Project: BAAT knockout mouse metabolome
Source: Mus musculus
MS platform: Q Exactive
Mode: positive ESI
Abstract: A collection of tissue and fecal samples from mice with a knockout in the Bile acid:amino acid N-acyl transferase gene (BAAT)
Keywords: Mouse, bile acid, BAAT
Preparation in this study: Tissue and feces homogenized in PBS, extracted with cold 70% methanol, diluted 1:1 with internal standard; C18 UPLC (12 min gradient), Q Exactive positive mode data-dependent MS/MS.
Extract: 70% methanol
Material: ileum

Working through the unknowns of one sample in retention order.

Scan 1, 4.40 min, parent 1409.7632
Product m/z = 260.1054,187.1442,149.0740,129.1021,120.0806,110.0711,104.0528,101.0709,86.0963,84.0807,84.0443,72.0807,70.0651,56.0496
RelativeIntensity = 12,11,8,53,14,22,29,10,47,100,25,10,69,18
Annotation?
Low-mass fragments fit 129.1021 C6H13N2O+, 120.0806 C8H10N+, 110.0711 C5H8N3+, 101.0709 C4H9N2O+, 86.0963 C5H12N+, 84.0807 C5H10N+, 84.0443 C4H6NO+, 72.0807 C4H10N+, 70.0651 C4H8N+, 56.0496 C3H6N+. Commonly read as 110.0711 (histidine immonium), 86.0963 (leucine or isoleucine immonium), 84.0807 (lysine or pipecolate immonium), though other structures fit. Formula: undetermined. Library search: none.

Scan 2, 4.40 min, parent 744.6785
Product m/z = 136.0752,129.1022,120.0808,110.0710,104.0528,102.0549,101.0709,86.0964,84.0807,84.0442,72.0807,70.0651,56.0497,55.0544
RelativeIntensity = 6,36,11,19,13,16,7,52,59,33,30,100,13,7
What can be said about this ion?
Low-mass fragments fit 136.0752 C8H10NO+, 129.1022 C6H13N2O+, 120.0808 C8H10N+, 110.0710 C5H8N3+, 102.0549 C4H8NO2+, 101.0709 C4H9N2O+, 86.0964 C5H12N+, 84.0807 C5H10N+, 84.0442 C4H6NO+, 72.0807 C4H10N+, 70.0651 C4H8N+, 56.0497 C3H6N+, 55.0544 C4H7+. Commonly read as 110.0710 (histidine immonium), 86.0964 (leucine or isoleucine immonium), 84.0807 (lysine or pipecolate immonium), though other structures fit. Formula: undetermined. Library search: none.

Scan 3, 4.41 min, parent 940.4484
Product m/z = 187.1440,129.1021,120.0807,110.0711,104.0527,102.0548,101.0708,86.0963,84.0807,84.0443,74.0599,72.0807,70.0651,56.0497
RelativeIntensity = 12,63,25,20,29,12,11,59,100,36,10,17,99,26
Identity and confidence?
Low-mass fragments fit 129.1021 C6H13N2O+, 120.0807 C8H10N+, 110.0711 C5H8N3+, 102.0548 C4H8NO2+, 101.0708 C4H9N2O+, 86.0963 C5H12N+, 84.0807 C5H10N+, 84.0443 C4H6NO+, 74.0599 C3H8NO+, 72.0807 C4H10N+, 70.0651 C4H8N+, 56.0497 C3H6N+. Commonly read as 120.0807 (phenylalanine immonium), 110.0711 (histidine immonium), 86.0963 (leucine or isoleucine immonium), though other structures fit. Formula: undetermined. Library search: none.

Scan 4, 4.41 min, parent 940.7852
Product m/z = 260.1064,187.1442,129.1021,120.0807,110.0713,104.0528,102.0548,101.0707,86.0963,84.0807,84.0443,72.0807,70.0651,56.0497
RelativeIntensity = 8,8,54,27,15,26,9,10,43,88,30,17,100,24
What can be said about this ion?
Low-mass fragments fit 129.1021 C6H13N2O+, 120.0807 C8H10N+, 110.0713 C5H8N3+, 102.0548 C4H8NO2+, 101.0707 C4H9N2O+, 86.0963 C5H12N+, 84.0807 C5H10N+, 84.0443 C4H6NO+, 72.0807 C4H10N+, 70.0651 C4H8N+, 56.0497 C3H6N+. Commonly read as 120.0807 (phenylalanine immonium), 110.0713 (histidine immonium), 86.0963 (leucine or isoleucine immonium), though other structures fit. Formula: undetermined. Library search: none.

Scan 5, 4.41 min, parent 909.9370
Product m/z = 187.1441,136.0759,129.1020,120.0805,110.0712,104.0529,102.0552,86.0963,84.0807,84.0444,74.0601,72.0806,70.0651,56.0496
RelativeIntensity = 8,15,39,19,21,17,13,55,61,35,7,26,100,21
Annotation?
Low-mass fragments fit 136.0759 C8H10NO+, 129.1020 C6H13N2O+, 120.0805 C8H10N+, 110.0712 C5H8N3+, 102.0552 C4H8NO2+, 86.0963 C5H12N+, 84.0807 C5H10N+, 84.0444 C4H6NO+, 74.0601 C3H8NO+, 72.0806 C4H10N+, 70.0651 C4H8N+, 56.0496 C3H6N+. Commonly read as 120.0805 (phenylalanine immonium), 110.0712 (histidine immonium), 86.0963 (leucine or isoleucine immonium), though other structures fit. Formula: undetermined. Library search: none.

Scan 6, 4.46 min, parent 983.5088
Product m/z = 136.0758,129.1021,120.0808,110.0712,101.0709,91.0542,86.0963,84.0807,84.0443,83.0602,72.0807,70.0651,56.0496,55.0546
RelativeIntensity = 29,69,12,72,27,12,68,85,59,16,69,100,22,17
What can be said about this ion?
Low-mass fragments fit 136.0758 C8H10NO+, 129.1021 C6H13N2O+, 120.0808 C8H10N+, 110.0712 C5H8N3+, 101.0709 C4H9N2O+, 91.0542 C7H7+, 86.0963 C5H12N+, 84.0807 C5H10N+, 84.0443 C4H6NO+, 83.0602 C4H7N2+, 72.0807 C4H10N+, 70.0651 C4H8N+, 56.0496 C3H6N+, 55.0546 C4H7+. Commonly read as 136.0758 (tyrosine immonium), 110.0712 (histidine immonium), 86.0963 (leucine or isoleucine immonium), though other structures fit. Formula: undetermined. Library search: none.

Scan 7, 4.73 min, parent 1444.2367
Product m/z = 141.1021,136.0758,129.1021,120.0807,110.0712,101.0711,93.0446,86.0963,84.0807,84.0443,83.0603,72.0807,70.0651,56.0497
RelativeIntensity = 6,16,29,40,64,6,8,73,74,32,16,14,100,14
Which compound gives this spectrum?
Low-mass fragments fit 141.1021 C7H13N2O+, 136.0758 C8H10NO+, 129.1021 C6H13N2O+, 120.0807 C8H10N+, 110.0712 C5H8N3+, 101.0711 C4H9N2O+, 93.0446 C5H5N2+, 86.0963 C5H12N+, 84.0807 C5H10N+, 84.0443 C4H6NO+, 83.0603 C4H7N2+, 72.0807 C4H10N+, 70.0651 C4H8N+, 56.0497 C3H6N+. Commonly read as 136.0758 (tyrosine immonium), 120.0807 (phenylalanine immonium), 110.0712 (histidine immonium), though other structures fit. Formula: undetermined. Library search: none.

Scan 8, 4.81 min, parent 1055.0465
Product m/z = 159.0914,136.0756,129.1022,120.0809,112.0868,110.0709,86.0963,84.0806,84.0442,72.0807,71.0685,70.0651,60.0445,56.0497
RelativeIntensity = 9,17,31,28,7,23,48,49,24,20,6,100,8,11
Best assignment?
Low-mass fragments fit 159.0914 C10H11N2+, 136.0756 C8H10NO+, 129.1022 C6H13N2O+, 120.0809 C8H10N+, 112.0868 C5H10N3+, 110.0709 C5H8N3+, 86.0963 C5H12N+, 84.0806 C5H10N+, 84.0442 C4H6NO+, 72.0807 C4H10N+, 70.0651 C4H8N+, 60.0445 C2H6NO+, 56.0497 C3H6N+. Commonly read as 136.0756 (tyrosine immonium), 120.0809 (phenylalanine immonium), 110.0709 (histidine immonium), though other structures fit. Formula: undetermined. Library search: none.

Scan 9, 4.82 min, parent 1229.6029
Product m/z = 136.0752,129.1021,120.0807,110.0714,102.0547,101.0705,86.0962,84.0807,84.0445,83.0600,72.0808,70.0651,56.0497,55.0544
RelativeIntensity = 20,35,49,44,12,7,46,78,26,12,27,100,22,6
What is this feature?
Low-mass fragments fit 136.0752 C8H10NO+, 129.1021 C6H13N2O+, 120.0807 C8H10N+, 110.0714 C5H8N3+, 102.0547 C4H8NO2+, 101.0705 C4H9N2O+, 86.0962 C5H12N+, 84.0807 C5H10N+, 84.0445 C4H6NO+, 83.0600 C4H7N2+, 72.0808 C4H10N+, 70.0651 C4H8N+, 56.0497 C3H6N+, 55.0544 C4H7+. Commonly read as 136.0752 (tyrosine immonium), 120.0807 (phenylalanine immonium), 110.0714 (histidine immonium), though other structures fit. Formula: undetermined. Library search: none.

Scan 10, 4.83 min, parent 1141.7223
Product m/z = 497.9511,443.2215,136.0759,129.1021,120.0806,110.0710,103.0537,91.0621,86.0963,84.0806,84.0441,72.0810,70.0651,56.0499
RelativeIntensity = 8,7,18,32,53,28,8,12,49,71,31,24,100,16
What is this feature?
Low-mass fragments fit 136.0759 C8H10NO+, 129.1021 C6H13N2O+, 120.0806 C8H10N+, 110.0710 C5H8N3+, 103.0537 C8H7+, 86.0963 C5H12N+, 84.0806 C5H10N+, 84.0441 C4H6NO+, 72.0810 C4H10N+, 70.0651 C4H8N+, 56.0499 C3H6N+. Commonly read as 136.0759 (tyrosine immonium), 120.0806 (phenylalanine immonium), 110.0710 (histidine immonium), though other structures fit. Formula: undetermined. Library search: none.

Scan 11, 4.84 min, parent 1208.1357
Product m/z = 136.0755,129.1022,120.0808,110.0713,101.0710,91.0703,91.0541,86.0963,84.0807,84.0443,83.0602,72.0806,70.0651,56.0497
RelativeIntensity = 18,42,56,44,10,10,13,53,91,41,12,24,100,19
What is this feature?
Low-mass fragments fit 136.0755 C8H10NO+, 129.1022 C6H13N2O+, 120.0808 C8H10N+, 110.0713 C5H8N3+, 101.0710 C4H9N2O+, 91.0541 C7H7+, 86.0963 C5H12N+, 84.0807 C5H10N+, 84.0443 C4H6NO+, 83.0602 C4H7N2+, 72.0806 C4H10N+, 70.0651 C4H8N+, 56.0497 C3H6N+. Commonly read as 136.0755 (tyrosine immonium), 120.0808 (phenylalanine immonium), 110.0713 (histidine immonium), though other structures fit. Formula: undetermined. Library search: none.

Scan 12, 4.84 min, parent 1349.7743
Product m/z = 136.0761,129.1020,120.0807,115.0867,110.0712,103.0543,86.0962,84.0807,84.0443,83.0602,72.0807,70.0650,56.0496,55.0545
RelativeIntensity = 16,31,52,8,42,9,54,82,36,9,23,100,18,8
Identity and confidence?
Low-mass fragments fit 136.0761 C8H10NO+, 129.1020 C6H13N2O+, 120.0807 C8H10N+, 115.0867 C5H11N2O+, 110.0712 C5H8N3+, 103.0543 C8H7+, 86.0962 C5H12N+, 84.0807 C5H10N+, 84.0443 C4H6NO+, 83.0602 C4H7N2+, 72.0807 C4H10N+, 70.0650 C4H8N+, 56.0496 C3H6N+, 55.0545 C4H7+. Commonly read as 136.0761 (tyrosine immonium), 120.0807 (phenylalanine immonium), 110.0712 (histidine immonium), though other structures fit. Formula: undetermined. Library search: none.

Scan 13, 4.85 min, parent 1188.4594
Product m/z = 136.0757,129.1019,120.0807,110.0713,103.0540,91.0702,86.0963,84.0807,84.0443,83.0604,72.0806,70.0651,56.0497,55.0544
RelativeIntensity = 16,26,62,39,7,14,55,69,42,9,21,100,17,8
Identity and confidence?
Low-mass fragments fit 136.0757 C8H10NO+, 129.1019 C6H13N2O+, 120.0807 C8H10N+, 110.0713 C5H8N3+, 103.0540 C8H7+, 86.0963 C5H12N+, 84.0807 C5H10N+, 84.0443 C4H6NO+, 83.0604 C4H7N2+, 72.0806 C4H10N+, 70.0651 C4H8N+, 56.0497 C3H6N+, 55.0544 C4H7+. Commonly read as 136.0757 (tyrosine immonium), 120.0807 (phenylalanine immonium), 110.0713 (histidine immonium), though other structures fit. Formula: undetermined. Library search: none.

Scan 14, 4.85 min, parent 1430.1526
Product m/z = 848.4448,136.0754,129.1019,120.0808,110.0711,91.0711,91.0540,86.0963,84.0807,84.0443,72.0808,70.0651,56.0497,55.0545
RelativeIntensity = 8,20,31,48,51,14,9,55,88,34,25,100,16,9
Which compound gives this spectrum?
Low-mass fragments fit 136.0754 C8H10NO+, 129.1019 C6H13N2O+, 120.0808 C8H10N+, 110.0711 C5H8N3+, 91.0540 C7H7+, 86.0963 C5H12N+, 84.0807 C5H10N+, 84.0443 C4H6NO+, 72.0808 C4H10N+, 70.0651 C4H8N+, 56.0497 C3H6N+, 55.0545 C4H7+. Commonly read as 136.0754 (tyrosine immonium), 120.0808 (phenylalanine immonium), 110.0711 (histidine immonium), though other structures fit. Formula: undetermined. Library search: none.

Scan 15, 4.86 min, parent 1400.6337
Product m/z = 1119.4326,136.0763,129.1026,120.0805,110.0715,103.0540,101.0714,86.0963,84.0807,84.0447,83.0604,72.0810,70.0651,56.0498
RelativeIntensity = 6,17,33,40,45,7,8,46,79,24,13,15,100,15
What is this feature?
Low-mass fragments fit 129.1026 C6H13N2O+, 120.0805 C8H10N+, 110.0715 C5H8N3+, 103.0540 C8H7+, 101.0714 C4H9N2O+, 86.0963 C5H12N+, 84.0807 C5H10N+, 84.0447 C4H6NO+, 83.0604 C4H7N2+, 72.0810 C4H10N+, 70.0651 C4H8N+, 56.0498 C3H6N+. Commonly read as 120.0805 (phenylalanine immonium), 110.0715 (histidine immonium), 86.0963 (leucine or isoleucine immonium), though other structures fit. Formula: undetermined. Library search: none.

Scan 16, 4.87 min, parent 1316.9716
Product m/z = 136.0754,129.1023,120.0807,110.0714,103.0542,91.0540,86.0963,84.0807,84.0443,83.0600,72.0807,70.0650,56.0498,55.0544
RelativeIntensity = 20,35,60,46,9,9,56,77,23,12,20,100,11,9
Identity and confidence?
Low-mass fragments fit 136.0754 C8H10NO+, 129.1023 C6H13N2O+, 120.0807 C8H10N+, 110.0714 C5H8N3+, 103.0542 C8H7+, 91.0540 C7H7+, 86.0963 C5H12N+, 84.0807 C5H10N+, 84.0443 C4H6NO+, 83.0600 C4H7N2+, 72.0807 C4H10N+, 70.0650 C4H8N+, 56.0498 C3H6N+, 55.0544 C4H7+. Commonly read as 136.0754 (tyrosine immonium), 120.0807 (phenylalanine immonium), 110.0714 (histidine immonium), though other structures fit. Formula: undetermined. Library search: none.

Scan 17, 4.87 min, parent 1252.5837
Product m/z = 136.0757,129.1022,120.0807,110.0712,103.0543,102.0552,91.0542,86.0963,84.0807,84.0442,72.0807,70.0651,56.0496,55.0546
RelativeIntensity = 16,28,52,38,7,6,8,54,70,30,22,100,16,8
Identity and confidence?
Low-mass fragments fit 136.0757 C8H10NO+, 129.1022 C6H13N2O+, 120.0807 C8H10N+, 110.0712 C5H8N3+, 103.0543 C8H7+, 102.0552 C4H8NO2+, 91.0542 C7H7+, 86.0963 C5H12N+, 84.0807 C5H10N+, 84.0442 C4H6NO+, 72.0807 C4H10N+, 70.0651 C4H8N+, 56.0496 C3H6N+, 55.0546 C4H7+. Commonly read as 136.0757 (tyrosine immonium), 120.0807 (phenylalanine immonium), 110.0712 (histidine immonium), though other structures fit. Formula: undetermined. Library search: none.

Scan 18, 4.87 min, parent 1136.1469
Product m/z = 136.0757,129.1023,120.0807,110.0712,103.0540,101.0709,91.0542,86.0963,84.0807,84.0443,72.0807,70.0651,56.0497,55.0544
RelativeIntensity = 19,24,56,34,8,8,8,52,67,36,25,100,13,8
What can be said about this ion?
Low-mass fragments fit 136.0757 C8H10NO+, 129.1023 C6H13N2O+, 120.0807 C8H10N+, 110.0712 C5H8N3+, 103.0540 C8H7+, 101.0709 C4H9N2O+, 91.0542 C7H7+, 86.0963 C5H12N+, 84.0807 C5H10N+, 84.0443 C4H6NO+, 72.0807 C4H10N+, 70.0651 C4H8N+, 56.0497 C3H6N+, 55.0544 C4H7+. Commonly read as 136.0757 (tyrosine immonium), 120.0807 (phenylalanine immonium), 110.0712 (histidine immonium), though other structures fit. Formula: undetermined. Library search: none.

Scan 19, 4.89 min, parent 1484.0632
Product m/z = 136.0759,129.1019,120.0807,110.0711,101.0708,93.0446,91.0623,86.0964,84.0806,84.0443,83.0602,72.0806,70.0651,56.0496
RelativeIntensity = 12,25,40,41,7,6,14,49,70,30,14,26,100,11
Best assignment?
Low-mass fragments fit 136.0759 C8H10NO+, 129.1019 C6H13N2O+, 120.0807 C8H10N+, 110.0711 C5H8N3+, 101.0708 C4H9N2O+, 93.0446 C5H5N2+, 86.0964 C5H12N+, 84.0806 C5H10N+, 84.0443 C4H6NO+, 83.0602 C4H7N2+, 72.0806 C4H10N+, 70.0651 C4H8N+, 56.0496 C3H6N+. Commonly read as 120.0807 (phenylalanine immonium), 110.0711 (histidine immonium), 86.0964 (leucine or isoleucine immonium), though other structures fit. Formula: undetermined. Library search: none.

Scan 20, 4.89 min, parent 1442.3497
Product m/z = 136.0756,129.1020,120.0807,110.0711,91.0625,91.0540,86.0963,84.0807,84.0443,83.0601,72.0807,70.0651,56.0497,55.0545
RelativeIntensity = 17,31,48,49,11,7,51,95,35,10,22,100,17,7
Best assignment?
Low-mass fragments fit 136.0756 C8H10NO+, 129.1020 C6H13N2O+, 120.0807 C8H10N+, 110.0711 C5H8N3+, 91.0540 C7H7+, 86.0963 C5H12N+, 84.0807 C5H10N+, 84.0443 C4H6NO+, 83.0601 C4H7N2+, 72.0807 C4H10N+, 70.0651 C4H8N+, 56.0497 C3H6N+, 55.0545 C4H7+. Commonly read as 136.0756 (tyrosine immonium), 120.0807 (phenylalanine immonium), 110.0711 (histidine immonium), though other structures fit. Formula: undetermined. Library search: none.

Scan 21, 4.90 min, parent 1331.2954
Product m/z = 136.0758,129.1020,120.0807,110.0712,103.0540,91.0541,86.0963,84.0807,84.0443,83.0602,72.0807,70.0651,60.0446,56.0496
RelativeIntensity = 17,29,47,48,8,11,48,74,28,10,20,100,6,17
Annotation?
Low-mass fragments fit 136.0758 C8H10NO+, 129.1020 C6H13N2O+, 120.0807 C8H10N+, 110.0712 C5H8N3+, 103.0540 C8H7+, 91.0541 C7H7+, 86.0963 C5H12N+, 84.0807 C5H10N+, 84.0443 C4H6NO+, 83.0602 C4H7N2+, 72.0807 C4H10N+, 70.0651 C4H8N+, 60.0446 C2H6NO+, 56.0496 C3H6N+. Commonly read as 136.0758 (tyrosine immonium), 120.0807 (phenylalanine immonium), 110.0712 (histidine immonium), though other structures fit. Formula: undetermined. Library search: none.

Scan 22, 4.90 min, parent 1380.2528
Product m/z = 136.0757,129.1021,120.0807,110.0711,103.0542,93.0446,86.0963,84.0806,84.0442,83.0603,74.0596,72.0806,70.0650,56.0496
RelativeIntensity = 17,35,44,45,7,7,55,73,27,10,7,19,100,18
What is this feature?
Low-mass fragments fit 136.0757 C8H10NO+, 129.1021 C6H13N2O+, 120.0807 C8H10N+, 110.0711 C5H8N3+, 103.0542 C8H7+, 93.0446 C5H5N2+, 86.0963 C5H12N+, 84.0806 C5H10N+, 84.0442 C4H6NO+, 83.0603 C4H7N2+, 74.0596 C3H8NO+, 72.0806 C4H10N+, 70.0650 C4H8N+, 56.0496 C3H6N+. Commonly read as 136.0757 (tyrosine immonium), 120.0807 (phenylalanine immonium), 110.0711 (histidine immonium), though other structures fit. Formula: undetermined. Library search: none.

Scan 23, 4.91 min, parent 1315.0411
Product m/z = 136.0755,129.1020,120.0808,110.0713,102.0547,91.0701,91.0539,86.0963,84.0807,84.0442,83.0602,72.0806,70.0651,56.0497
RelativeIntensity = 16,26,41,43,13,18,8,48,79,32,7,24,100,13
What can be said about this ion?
Low-mass fragments fit 136.0755 C8H10NO+, 129.1020 C6H13N2O+, 120.0808 C8H10N+, 110.0713 C5H8N3+, 102.0547 C4H8NO2+, 91.0539 C7H7+, 86.0963 C5H12N+, 84.0807 C5H10N+, 84.0442 C4H6NO+, 83.0602 C4H7N2+, 72.0806 C4H10N+, 70.0651 C4H8N+, 56.0497 C3H6N+. Commonly read as 136.0755 (tyrosine immonium), 120.0808 (phenylalanine immonium), 110.0713 (histidine immonium), though other structures fit. Formula: undetermined. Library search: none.

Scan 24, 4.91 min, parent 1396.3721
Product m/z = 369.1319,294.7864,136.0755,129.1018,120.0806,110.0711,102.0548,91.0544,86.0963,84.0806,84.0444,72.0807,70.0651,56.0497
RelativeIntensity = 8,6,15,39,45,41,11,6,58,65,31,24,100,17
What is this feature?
Low-mass fragments fit 136.0755 C8H10NO+, 129.1018 C6H13N2O+, 120.0806 C8H10N+, 110.0711 C5H8N3+, 102.0548 C4H8NO2+, 91.0544 C7H7+, 86.0963 C5H12N+, 84.0806 C5H10N+, 84.0444 C4H6NO+, 72.0807 C4H10N+, 70.0651 C4H8N+, 56.0497 C3H6N+. Commonly read as 136.0755 (tyrosine immonium), 120.0806 (phenylalanine immonium), 110.0711 (histidine immonium), though other structures fit. Formula: undetermined. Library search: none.

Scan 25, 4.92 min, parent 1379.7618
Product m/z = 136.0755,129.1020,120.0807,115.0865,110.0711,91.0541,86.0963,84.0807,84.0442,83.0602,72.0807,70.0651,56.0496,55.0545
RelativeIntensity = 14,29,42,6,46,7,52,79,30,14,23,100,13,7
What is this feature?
Low-mass fragments fit 136.0755 C8H10NO+, 129.1020 C6H13N2O+, 120.0807 C8H10N+, 115.0865 C5H11N2O+, 110.0711 C5H8N3+, 91.0541 C7H7+, 86.0963 C5H12N+, 84.0807 C5H10N+, 84.0442 C4H6NO+, 83.0602 C4H7N2+, 72.0807 C4H10N+, 70.0651 C4H8N+, 56.0496 C3H6N+, 55.0545 C4H7+. Commonly read as 120.0807 (phenylalanine immonium), 110.0711 (histidine immonium), 86.0963 (leucine or isoleucine immonium), though other structures fit. Formula: undetermined. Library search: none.

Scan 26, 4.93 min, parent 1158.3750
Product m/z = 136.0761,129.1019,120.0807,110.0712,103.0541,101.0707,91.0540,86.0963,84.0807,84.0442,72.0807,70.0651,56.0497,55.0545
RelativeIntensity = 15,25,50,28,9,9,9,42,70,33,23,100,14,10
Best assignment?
Low-mass fragments fit 136.0761 C8H10NO+, 129.1019 C6H13N2O+, 120.0807 C8H10N+, 110.0712 C5H8N3+, 103.0541 C8H7+, 101.0707 C4H9N2O+, 91.0540 C7H7+, 86.0963 C5H12N+, 84.0807 C5H10N+, 84.0442 C4H6NO+, 72.0807 C4H10N+, 70.0651 C4H8N+, 56.0497 C3H6N+, 55.0545 C4H7+. Commonly read as 136.0761 (tyrosine immonium), 120.0807 (phenylalanine immonium), 110.0712 (histidine immonium), though other structures fit. Formula: undetermined. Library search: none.

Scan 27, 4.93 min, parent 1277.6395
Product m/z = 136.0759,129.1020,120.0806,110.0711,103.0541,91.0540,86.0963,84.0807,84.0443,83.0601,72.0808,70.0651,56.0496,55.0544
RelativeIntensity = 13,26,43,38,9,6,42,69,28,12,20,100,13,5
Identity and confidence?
Low-mass fragments fit 136.0759 C8H10NO+, 129.1020 C6H13N2O+, 120.0806 C8H10N+, 110.0711 C5H8N3+, 103.0541 C8H7+, 91.0540 C7H7+, 86.0963 C5H12N+, 84.0807 C5H10N+, 84.0443 C4H6NO+, 83.0601 C4H7N2+, 72.0808 C4H10N+, 70.0651 C4H8N+, 56.0496 C3H6N+, 55.0544 C4H7+. Commonly read as 120.0806 (phenylalanine immonium), 110.0711 (histidine immonium), 86.0963 (leucine or isoleucine immonium), though other structures fit. Formula: undetermined. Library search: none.

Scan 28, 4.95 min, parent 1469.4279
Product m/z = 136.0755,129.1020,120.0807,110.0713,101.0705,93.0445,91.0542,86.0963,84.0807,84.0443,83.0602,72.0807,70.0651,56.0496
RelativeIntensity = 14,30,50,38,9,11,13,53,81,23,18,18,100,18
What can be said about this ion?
Low-mass fragments fit 136.0755 C8H10NO+, 129.1020 C6H13N2O+, 120.0807 C8H10N+, 110.0713 C5H8N3+, 101.0705 C4H9N2O+, 93.0445 C5H5N2+, 91.0542 C7H7+, 86.0963 C5H12N+, 84.0807 C5H10N+, 84.0443 C4H6NO+, 83.0602 C4H7N2+, 72.0807 C4H10N+, 70.0651 C4H8N+, 56.0496 C3H6N+. Commonly read as 120.0807 (phenylalanine immonium), 110.0713 (histidine immonium), 86.0963 (leucine or isoleucine immonium), though other structures fit. Formula: undetermined. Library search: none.

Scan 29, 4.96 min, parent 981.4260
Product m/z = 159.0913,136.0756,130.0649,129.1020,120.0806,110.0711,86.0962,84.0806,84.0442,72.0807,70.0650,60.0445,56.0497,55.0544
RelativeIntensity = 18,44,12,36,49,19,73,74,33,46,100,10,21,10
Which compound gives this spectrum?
Low-mass fragments fit 159.0913 C10H11N2+, 136.0756 C8H10NO+, 130.0649 C9H8N+, 129.1020 C6H13N2O+, 120.0806 C8H10N+, 110.0711 C5H8N3+, 86.0962 C5H12N+, 84.0806 C5H10N+, 84.0442 C4H6NO+, 72.0807 C4H10N+, 70.0650 C4H8N+, 60.0445 C2H6NO+, 56.0497 C3H6N+, 55.0544 C4H7+. Commonly read as 159.0913 (tryptophan immonium), 136.0756 (tyrosine immonium), 120.0806 (phenylalanine immonium), though other structures fit. Formula: undetermined. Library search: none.
